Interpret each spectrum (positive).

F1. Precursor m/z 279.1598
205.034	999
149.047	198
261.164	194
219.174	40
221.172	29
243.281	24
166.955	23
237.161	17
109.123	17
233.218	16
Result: The ion is C16H23O4+. This scan alone may not settle the call. Some main peaks are unassigned, so the spectrum may be mixed. Retention time: 10.0 min.

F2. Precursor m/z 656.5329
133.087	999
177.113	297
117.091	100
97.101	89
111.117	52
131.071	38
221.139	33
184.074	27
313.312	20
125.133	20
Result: [M+NH4]+ of C34H70O10; a weak lead is CCCCCCCCCCCCCCCCOCCOCCOCCOCCOCCOCCOCCOCCOCCO or something close to it. Likely class: Organooxygen compounds. Retention time: 10.0 min.
Peak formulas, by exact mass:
97.101 = C7H13+
111.117 = C8H15+
117.091 = C6H13O2+
Candidates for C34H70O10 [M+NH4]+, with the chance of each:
CCCCCCCCCCCCCCCCOCCOCCOCCOCCOCCOCCOCCOCCOCCO (0.63)
not listed (0.37)

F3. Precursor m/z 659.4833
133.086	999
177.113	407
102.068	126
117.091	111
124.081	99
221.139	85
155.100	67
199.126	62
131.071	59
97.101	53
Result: By mass alone: 133.086 C6H13O3+, 131.071 C6H11O3+, 117.091 C6H13O2+, 97.101 C7H13+. Often a marker: 133.086 (polyethylene glycol unit); isomers are possible. No confident formula. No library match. Retention time: 10.1 min.

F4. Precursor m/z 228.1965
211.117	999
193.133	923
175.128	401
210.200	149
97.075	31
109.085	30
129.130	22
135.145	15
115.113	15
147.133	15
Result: The ion is C13H26NO2+. This scan alone may not settle the call. Some main peaks are unassigned, so the spectrum may be mixed. Retention time: 10.2 min.

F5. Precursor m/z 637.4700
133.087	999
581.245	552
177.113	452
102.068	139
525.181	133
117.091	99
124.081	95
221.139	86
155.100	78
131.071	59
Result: By mass alone: 133.087 C6H13O3+, 131.071 C6H11O3+, 117.091 C6H13O2+. Often a marker: 133.087 (polyethylene glycol unit); isomers are possible. No confident formula. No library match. Retention time: 10.2 min.

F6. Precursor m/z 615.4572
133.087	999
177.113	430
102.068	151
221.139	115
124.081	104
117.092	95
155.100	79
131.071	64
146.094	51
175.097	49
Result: By mass alone: 133.087 C6H13O3+, 131.071 C6H11O3+, 117.092 C6H13O2+. Often a marker: 133.087 (polyethylene glycol unit); isomers are possible. No confident formula. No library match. Retention time: 10.3 min.

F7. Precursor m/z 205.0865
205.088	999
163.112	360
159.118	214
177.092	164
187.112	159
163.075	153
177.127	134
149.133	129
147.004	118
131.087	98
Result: Tentative composition C12H13O3+. This scan alone may not settle the call. Retention time: 10.4 min.

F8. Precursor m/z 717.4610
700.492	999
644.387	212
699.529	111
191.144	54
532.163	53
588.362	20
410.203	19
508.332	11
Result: Tentative composition C42H61N4O6+. This scan alone may not settle the call. Some main peaks are unassigned, so the spectrum may be mixed. Retention time: 10.5 min.

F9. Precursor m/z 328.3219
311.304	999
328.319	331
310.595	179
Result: The ion is C20H42NO2+. This scan alone may not settle the call. Some main peaks are unassigned, so the spectrum may be mixed. Retention time: 10.7 min.

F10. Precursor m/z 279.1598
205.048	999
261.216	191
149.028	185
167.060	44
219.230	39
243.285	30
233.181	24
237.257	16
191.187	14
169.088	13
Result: The ion is C16H23O4+. This scan alone may not settle the call. Some main peaks are unassigned, so the spectrum may be mixed. Retention time: 10.8 min.

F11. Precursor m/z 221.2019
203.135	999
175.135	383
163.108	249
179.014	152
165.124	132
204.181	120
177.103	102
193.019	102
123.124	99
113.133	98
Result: By mass alone: 113.133 C8H17+. No confident formula. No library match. Retention time: 10.8 min.

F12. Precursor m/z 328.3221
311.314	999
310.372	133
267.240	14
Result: The ion is C20H42NO2+. Some main peaks are unassigned, so the spectrum may be mixed. Retention time: 10.9 min.

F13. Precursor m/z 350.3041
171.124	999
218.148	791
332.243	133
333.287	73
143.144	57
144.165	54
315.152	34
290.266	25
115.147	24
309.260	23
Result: The ion is C20H41NNaO2+. This ion alone may not settle the call. Retention time: 10.9 min.

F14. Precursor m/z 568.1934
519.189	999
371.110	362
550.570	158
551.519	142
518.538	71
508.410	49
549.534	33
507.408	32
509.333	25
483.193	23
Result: Reads as siloxane background ion. This scan alone may not settle the call. Retention time: 11.1 min.

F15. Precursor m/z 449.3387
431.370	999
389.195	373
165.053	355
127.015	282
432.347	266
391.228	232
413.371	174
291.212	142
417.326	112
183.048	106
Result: Tentative composition C26H45N2O4+. This scan alone may not settle the call. Retention time: 11.2 min.

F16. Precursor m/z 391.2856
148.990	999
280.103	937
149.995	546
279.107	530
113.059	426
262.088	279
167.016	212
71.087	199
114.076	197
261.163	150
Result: Tentative composition C24H39O4+. Some main peaks are unassigned, so the spectrum may be mixed. Retention time: 11.5 min.

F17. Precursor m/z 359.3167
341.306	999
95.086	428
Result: Tentatively the lipid MG 18:0 (C21H42O4, [M+H]+). This scan alone may not settle the call. Retention time: 11.6 min.
Peak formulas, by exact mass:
95.086 = C7H11+
341.306 = C21H41O3+ (loss of H2O)

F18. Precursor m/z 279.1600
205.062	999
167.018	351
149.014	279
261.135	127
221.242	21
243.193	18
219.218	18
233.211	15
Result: The ion is C16H23O4+. This scan alone may not settle the call. Some main peaks are unassigned, so the spectrum may be mixed. Retention time: 11.6 min.

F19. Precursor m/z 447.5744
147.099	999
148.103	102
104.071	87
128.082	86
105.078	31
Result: By mass alone: 128.082 C5H10N3O+, 104.071 C4H10NO2+. No confident formula. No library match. Retention time: 11.7 min.

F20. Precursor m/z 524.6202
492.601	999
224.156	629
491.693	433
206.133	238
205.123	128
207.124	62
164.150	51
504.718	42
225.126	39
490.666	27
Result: Reads as inorganic or metal-containing ion. Retention time: 11.7 min.

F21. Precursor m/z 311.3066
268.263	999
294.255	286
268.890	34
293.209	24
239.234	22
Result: Likely formula C19H38N2O ([M+H]+, ion C19H39N2O+). Retention time: 11.8 min.

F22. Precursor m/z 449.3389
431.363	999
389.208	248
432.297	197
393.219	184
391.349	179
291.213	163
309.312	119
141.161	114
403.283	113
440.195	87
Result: Tentative composition C26H45N2O4+. This scan alone may not settle the call. Retention time: 11.9 min.

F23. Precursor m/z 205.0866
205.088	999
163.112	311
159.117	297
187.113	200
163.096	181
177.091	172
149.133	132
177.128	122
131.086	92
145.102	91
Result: Tentative composition C12H13O3+. This scan alone may not settle the call. Retention time: 12.2 min.

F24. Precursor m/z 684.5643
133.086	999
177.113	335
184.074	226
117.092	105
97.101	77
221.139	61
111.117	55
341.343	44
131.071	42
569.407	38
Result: [M+NH4]+ of C36H74O10; a weak lead is CCCCCCCCCCCCCCCCCCOCCOCCOCCOCCOCCOCCOCCOCCOCCO or something close to it. Likely class: Organooxygen compounds. Retention time: 12.2 min.
Peak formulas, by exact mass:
97.101 = C7H13+
111.117 = C8H15+
117.092 = C6H13O2+
131.071 = C6H11O3+
184.074 = C9H12O4+•
341.343 = C22H45O2+
Candidates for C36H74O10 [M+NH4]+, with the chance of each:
CCCCCCCCCCCCCCCCCCOCCOCCOCCOCCOCCOCCOCCOCCOCCO (0.59)
not listed (0.41)

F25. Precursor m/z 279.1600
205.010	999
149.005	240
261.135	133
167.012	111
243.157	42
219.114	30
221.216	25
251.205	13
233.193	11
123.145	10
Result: The ion is C16H23O4+. This scan alone may not settle the call. Some main peaks are unassigned, so the spectrum may be mixed. Retention time: 12.2 min.

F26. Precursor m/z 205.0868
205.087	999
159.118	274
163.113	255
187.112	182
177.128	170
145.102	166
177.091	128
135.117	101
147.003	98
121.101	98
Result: Tentative composition C12H13O3+. This scan alone may not settle the call. Retention time: 12.5 min.

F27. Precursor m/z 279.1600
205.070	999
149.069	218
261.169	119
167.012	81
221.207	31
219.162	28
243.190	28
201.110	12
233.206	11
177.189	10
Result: The ion is C16H23O4+. This scan alone may not settle the call. Some main peaks are unassigned, so the spectrum may be mixed. Retention time: 12.6 min.

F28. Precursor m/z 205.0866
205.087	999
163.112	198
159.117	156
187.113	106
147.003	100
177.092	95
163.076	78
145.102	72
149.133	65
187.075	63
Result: Tentative composition C12H13O3+. This scan alone may not settle the call. Retention time: 12.9 min.

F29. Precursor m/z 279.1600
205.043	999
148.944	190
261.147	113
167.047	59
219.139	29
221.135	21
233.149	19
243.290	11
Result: The ion is C16H23O4+. This scan alone may not settle the call. Some main peaks are unassigned, so the spectrum may be mixed. Retention time: 12.9 min.

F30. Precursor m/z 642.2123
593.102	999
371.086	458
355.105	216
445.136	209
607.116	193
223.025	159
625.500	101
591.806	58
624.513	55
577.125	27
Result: Reads as siloxane background ion. This scan alone may not settle the call. Retention time: 13.0 min.

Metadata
Acquired on: LTQ Velos ETD
Preparation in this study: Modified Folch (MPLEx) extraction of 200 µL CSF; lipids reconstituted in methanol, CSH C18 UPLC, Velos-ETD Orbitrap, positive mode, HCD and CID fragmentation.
Method: lipidomics LC-MS/MS positive mode
Run type: pooled QC
Dataset: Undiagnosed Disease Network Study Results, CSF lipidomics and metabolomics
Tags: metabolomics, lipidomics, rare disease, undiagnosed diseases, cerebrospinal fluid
